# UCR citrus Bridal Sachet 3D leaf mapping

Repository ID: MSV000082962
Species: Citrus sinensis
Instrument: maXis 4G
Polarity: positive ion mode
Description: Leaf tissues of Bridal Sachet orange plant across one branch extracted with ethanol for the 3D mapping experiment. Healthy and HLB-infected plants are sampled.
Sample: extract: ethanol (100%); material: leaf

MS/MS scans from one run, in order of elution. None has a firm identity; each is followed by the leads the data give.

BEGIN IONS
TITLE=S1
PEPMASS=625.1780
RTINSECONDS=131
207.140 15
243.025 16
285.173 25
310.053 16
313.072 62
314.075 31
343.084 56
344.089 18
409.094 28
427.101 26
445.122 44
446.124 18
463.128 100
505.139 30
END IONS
Composition C28H33O16+; not identified further.
Peak assignments: 427.101 = C22H19O9+ | 409.094 = C15H21O13+ | 343.084 = C11H19O12+

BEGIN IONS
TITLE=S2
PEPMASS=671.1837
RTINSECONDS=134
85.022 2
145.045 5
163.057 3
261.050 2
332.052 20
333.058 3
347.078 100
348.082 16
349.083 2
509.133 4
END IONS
Ion C29H35O18+, likely [M+H]+ of C29H34O18; structure open. Likely class: Flavonoids.
Candidates for C29H34O18 [M+H]+, with the chance of each: COc1cc(-c2oc3cc(O)c(OC)c(O)c3c(=O)c2OC2OC(COC3OC(CO)C(O)C(O)C3O)C(O)C(O)C2O)ccc1O (0.08) | Limocitrin 3-O-sophoroside, COc1cc(-c2oc3c(OC)c(O)cc(O)c3c(=O)c2OC2OC(CO)C(O)C(O)C2OC2OC(CO)C(O)C(O)C2O)ccc1O (0.03) | COc1cc(-c2oc3c(OC)c(O)cc(O)c3c(=O)c2OC2OC(COC3OC(CO)C(O)C(O)C3O)C(O)C(O)C2O)ccc1O (in silico) (0.03) | other (0.86)

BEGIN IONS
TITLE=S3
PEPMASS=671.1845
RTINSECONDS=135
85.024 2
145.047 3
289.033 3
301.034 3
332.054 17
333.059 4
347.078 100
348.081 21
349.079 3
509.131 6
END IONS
Ion C29H35O18+, likely [M+H]+ of C29H34O18; structure open. Likely class: Flavonoids.
Candidates for C29H34O18 [M+H]+, with the chance of each: COc1cc(-c2oc3cc(O)c(OC)c(O)c3c(=O)c2OC2OC(COC3OC(CO)C(O)C(O)C3O)C(O)C(O)C2O)ccc1O (0.08) | Limocitrin 3-O-sophoroside, COc1cc(-c2oc3c(OC)c(O)cc(O)c3c(=O)c2OC2OC(CO)C(O)C(O)C2OC2OC(CO)C(O)C(O)C2O)ccc1O (0.03) | COc1cc(-c2oc3c(OC)c(O)cc(O)c3c(=O)c2OC2OC(COC3OC(CO)C(O)C(O)C3O)C(O)C(O)C2O)ccc1O (in silico) (0.03) | other (0.86)

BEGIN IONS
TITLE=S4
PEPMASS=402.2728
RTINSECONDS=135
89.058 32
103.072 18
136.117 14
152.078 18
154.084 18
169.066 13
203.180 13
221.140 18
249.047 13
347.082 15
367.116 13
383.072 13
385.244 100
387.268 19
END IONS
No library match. No formula scored well. Precursor loses NH3 to 385.244. Fragments with one fitting formula: 89.058 C4H9O2+.

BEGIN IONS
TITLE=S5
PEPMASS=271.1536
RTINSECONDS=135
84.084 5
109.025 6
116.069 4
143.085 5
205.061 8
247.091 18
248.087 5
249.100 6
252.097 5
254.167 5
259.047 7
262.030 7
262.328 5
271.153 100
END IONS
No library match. No formula scored well. Fragments with one fitting formula: 143.085 C11H11+.

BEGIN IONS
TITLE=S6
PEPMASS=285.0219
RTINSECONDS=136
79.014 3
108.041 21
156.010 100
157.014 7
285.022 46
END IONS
[M+H]+ of C10H9ClN4O2S; best candidate, uncertain: Sulfachloropyridazine, Nc1ccc(S(=O)(=O)Nc2ccc(Cl)nn2)cc1.
Candidates for C10H9ClN4O2S [M+H]+, with the chance of each: Sulfachloropyridazine, Nc1ccc(S(=O)(=O)Nc2ccc(Cl)nn2)cc1 (0.64) | other (0.36)

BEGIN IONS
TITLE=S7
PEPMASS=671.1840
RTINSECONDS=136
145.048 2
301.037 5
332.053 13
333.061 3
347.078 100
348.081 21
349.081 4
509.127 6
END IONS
Ion C29H35O18+, likely [M+H]+ of C29H34O18; structure open. Likely class: Flavonoids.
Candidates for C29H34O18 [M+H]+, with the chance of each: COc1cc(-c2oc3cc(O)c(OC)c(O)c3c(=O)c2OC2OC(COC3OC(CO)C(O)C(O)C3O)C(O)C(O)C2O)ccc1O (0.08) | Limocitrin 3-O-sophoroside, COc1cc(-c2oc3c(OC)c(O)cc(O)c3c(=O)c2OC2OC(CO)C(O)C(O)C2OC2OC(CO)C(O)C(O)C2O)ccc1O (0.03) | COc1cc(-c2oc3c(OC)c(O)cc(O)c3c(=O)c2OC2OC(COC3OC(CO)C(O)C(O)C3O)C(O)C(O)C2O)ccc1O (in silico) (0.03) | other (0.86)
Peak assignments: 509.127 = C23H25O13+ | 301.037 = C8H13O12+

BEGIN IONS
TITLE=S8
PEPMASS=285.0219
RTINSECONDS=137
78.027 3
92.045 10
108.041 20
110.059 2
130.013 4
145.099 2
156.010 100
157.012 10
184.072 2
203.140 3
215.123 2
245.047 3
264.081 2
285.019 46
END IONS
Likely Sulfachloropyridazine, Nc1ccc(S(=O)(=O)Nc2ccc(Cl)nn2)cc1 (C10H9ClN4O2S, [M+H]+). Likely class: Benzene and substituted derivatives.
Candidates for C10H9ClN4O2S [M+H]+, with the chance of each: Sulfachloropyridazine, Nc1ccc(S(=O)(=O)Nc2ccc(Cl)nn2)cc1 (0.89) | Sulfaclozine, Nc1ccc(S(=O)(=O)Nc2cncc(Cl)n2)cc1 (0.04) | other (0.07)
Peak assignments: 285.019 = precursor | 156.010 = C6H6NO2S+ from *S(=O)(=O)c1ccc(N)cc1

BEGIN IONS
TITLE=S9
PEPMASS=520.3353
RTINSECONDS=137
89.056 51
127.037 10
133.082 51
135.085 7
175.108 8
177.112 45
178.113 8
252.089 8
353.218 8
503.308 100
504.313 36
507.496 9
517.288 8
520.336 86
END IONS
Likely undecaethylene glycol, OCCOCCOCCOCCOCCOCCOCCOCCOCCOCCOCCO (C22H46O12, [M+NH4]+). Likely class: Organooxygen compounds.
Candidates for C22H46O12 [M+NH4]+, with the chance of each: undecaethylene glycol, OCCOCCOCCOCCOCCOCCOCCOCCOCCOCCOCCO (0.83) | other (0.17)
Peak assignments: 520.336 = precursor | 503.308 = C22H47O12+ (NH3 lost) | 177.112 = C8H17O4+ from *CCOCCOCCOCCO | 127.037 = C6H7O3+

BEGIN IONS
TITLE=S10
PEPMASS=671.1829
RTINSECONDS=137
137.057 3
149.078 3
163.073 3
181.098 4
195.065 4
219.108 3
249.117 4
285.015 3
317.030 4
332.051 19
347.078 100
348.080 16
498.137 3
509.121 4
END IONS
Ion C29H35O18+, likely [M+H]+ of C29H34O18; structure open. Likely class: Flavonoids.
Candidates for C29H34O18 [M+H]+, with the chance of each: COc1cc(-c2oc3cc(O)c(OC)c(O)c3c(=O)c2OC2OC(COC3OC(CO)C(O)C(O)C3O)C(O)C(O)C2O)ccc1O (0.08) | Limocitrin 3-O-sophoroside, COc1cc(-c2oc3c(OC)c(O)cc(O)c3c(=O)c2OC2OC(CO)C(O)C(O)C2OC2OC(CO)C(O)C(O)C2O)ccc1O (0.03) | COc1cc(-c2oc3c(OC)c(O)cc(O)c3c(=O)c2OC2OC(COC3OC(CO)C(O)C(O)C3O)C(O)C(O)C2O)ccc1O (in silico) (0.03) | other (0.86)

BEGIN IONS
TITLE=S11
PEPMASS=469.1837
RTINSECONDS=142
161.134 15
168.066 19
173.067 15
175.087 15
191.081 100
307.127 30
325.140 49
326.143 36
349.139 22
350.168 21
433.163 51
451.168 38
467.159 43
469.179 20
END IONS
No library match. No formula scored well. Precursor loses 2 H2O to 433.163, C6H10O5 to 307.127.

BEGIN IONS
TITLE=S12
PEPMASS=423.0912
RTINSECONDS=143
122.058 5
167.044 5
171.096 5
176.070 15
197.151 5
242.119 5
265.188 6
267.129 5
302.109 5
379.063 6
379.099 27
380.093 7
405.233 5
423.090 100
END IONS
Tentative composition C17H20NaO11+. This scan alone may not settle the call.

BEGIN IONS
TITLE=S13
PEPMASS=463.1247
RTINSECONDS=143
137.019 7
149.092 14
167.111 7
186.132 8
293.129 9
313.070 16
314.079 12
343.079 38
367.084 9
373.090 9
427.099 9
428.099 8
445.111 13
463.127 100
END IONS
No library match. No formula scored well. Precursor loses H2O to 445.111.

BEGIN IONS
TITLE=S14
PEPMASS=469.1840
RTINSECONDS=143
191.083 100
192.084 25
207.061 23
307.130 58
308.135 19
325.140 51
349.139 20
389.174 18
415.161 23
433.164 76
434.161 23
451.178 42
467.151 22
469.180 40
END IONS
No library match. No formula scored well. Precursor loses 2 H2O to 433.164, C6H10O5 to 307.130.

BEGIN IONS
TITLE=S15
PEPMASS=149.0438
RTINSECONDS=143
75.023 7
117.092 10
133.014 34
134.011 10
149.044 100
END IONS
Ion C5H9O5+, likely [M+H]+ of C5H8O5; structure open. This scan alone may not settle the call.
Candidates for C5H8O5 [M+H]+, with the chance of each: Ribono-1,4-lactone, O=C1OC(CO)C(O)C1O (0.30) | Citramalic acid, CC(O)(CC(=O)O)C(=O)O (0.03) | other (0.67)
Peak assignments: 149.044 = precursor | 133.014 = C4H5O5+ (CH4 lost)

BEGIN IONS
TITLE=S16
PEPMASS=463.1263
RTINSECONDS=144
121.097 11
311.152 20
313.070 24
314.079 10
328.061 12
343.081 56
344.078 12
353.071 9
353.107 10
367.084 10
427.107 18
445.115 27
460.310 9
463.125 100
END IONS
Tentative composition C22H23O11+.

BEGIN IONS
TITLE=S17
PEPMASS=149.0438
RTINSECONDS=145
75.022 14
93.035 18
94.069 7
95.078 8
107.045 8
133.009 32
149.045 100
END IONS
Tentative composition C5H9O5+. This scan alone may not settle the call.

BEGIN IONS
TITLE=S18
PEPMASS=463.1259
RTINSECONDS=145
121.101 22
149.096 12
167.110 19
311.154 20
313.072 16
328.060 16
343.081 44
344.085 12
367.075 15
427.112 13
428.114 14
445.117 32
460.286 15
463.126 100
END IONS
Composition C22H23O11+; not identified further. This scan alone may not settle the call.

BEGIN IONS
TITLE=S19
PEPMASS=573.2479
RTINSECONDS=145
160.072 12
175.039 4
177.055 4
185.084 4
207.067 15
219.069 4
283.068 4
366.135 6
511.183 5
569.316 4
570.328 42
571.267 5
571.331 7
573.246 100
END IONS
Tentative composition C29H37N2O10+. This scan alone may not settle the call.

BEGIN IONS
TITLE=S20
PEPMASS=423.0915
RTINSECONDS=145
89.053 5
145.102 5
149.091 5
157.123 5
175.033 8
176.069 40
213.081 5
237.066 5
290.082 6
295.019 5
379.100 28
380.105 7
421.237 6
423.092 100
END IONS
Tentative composition C17H20NaO11+. This scan alone may not settle the call.

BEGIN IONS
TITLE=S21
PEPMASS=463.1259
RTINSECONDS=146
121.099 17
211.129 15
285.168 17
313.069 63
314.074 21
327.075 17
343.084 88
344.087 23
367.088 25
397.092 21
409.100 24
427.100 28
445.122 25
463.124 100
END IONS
Tentative composition C22H23O11+.

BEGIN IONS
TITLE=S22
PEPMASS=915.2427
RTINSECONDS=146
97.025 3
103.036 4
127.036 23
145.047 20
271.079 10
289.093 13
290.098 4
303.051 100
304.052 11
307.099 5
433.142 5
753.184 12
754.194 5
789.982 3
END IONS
Ion C39H47O25+, likely [M+H]+ of C39H46O25; structure open.
Peak assignments: 753.184 = C33H37O20+ | 433.142 = C29H21O4+ | 307.099 = C12H19O9+ | 303.051 = C15H11O7+ | 289.093 = C12H17O8+ | 271.079 = C12H15O7+

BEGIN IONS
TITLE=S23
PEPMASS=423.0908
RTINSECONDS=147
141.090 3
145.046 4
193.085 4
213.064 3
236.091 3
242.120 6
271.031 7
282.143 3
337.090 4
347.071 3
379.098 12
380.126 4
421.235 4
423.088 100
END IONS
Tentative composition C17H20NaO11+. This scan alone may not settle the call.

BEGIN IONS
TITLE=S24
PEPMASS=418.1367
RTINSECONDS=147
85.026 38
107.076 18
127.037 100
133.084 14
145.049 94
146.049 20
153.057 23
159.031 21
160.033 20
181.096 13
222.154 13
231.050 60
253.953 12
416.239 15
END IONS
Tentative composition C17H24NO11+. This scan alone may not settle the call.
Peak assignments: 231.050 = C9H11O7+ | 145.049 = C6H9O4+ | 127.037 = C6H7O3+

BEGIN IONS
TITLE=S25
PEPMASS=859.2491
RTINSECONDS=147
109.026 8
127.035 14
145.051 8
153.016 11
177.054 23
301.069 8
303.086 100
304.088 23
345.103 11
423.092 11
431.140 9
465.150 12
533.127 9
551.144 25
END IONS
Ion C37H47O23+, likely [M+H]+ of C37H46O23; structure open.
Candidates for C37H46O23 [M+H]+, with the chance of each: COc1ccc(C2CC(=O)c3c(O)cc(OC4OC(COC5OC(C)C(O)C(O)C5O)C(O)C(O)C4OC4OC(COC(=O)CC(=O)O)C(O)C(O)C4O)cc3O2)cc1O (in silico) (0.11) | other (0.89)
Peak assignments: 551.144 = C18H31O19+ | 533.127 = C25H25O13+ | 423.092 = C19H19O11+ | 345.103 = C11H21O12+ | 303.086 = C16H15O6+ | 301.069 = C16H13O6+ | 177.054 = C10H9O3+ | 153.016 = C7H5O4+

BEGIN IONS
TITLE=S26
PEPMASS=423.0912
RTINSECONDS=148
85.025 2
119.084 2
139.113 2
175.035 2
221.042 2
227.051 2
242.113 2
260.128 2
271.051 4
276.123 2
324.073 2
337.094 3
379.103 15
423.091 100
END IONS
Tentative composition C17H20NaO11+. This scan alone may not settle the call.

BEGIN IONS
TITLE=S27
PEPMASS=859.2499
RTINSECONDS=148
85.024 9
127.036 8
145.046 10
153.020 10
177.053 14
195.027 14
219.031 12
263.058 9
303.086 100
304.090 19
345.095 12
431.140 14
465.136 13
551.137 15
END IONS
Ion C37H47O23+, likely [M+H]+ of C37H46O23; structure open. Likely class: Flavonoids.
Peak assignments: 551.137 = C25H27O14+ | 345.095 = C18H17O7+ | 303.086 = C16H15O6+ | 263.058 = C6H15O11+ | 195.027 = C9H7O5+ | 177.053 = C10H9O3+

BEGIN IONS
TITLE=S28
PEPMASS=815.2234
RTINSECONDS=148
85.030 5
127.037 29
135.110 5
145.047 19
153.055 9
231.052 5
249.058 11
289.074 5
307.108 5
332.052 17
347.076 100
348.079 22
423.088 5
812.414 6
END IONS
Ion C35H43O22+, likely [M+H]+ of C35H42O22; structure open.
Peak assignments: 347.076 = C17H15O8+ | 307.108 = C23H15O+ | 289.074 = C8H17O11+ | 249.058 = C9H13O8+ | 153.055 = C8H9O3+

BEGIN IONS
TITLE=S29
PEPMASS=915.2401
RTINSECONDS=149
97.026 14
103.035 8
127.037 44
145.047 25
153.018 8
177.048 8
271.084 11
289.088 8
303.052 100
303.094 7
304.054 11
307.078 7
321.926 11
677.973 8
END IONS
Ion C39H47O25+, likely [M+H-2H2O]+ of C39H50O27; structure open. Likely class: Flavonoids.
Peak assignments: 307.078 = C15H15O7+ | 303.052 = C8H15O12+ | 289.088 = C12H17O8+ | 153.018 = C7H5O4+
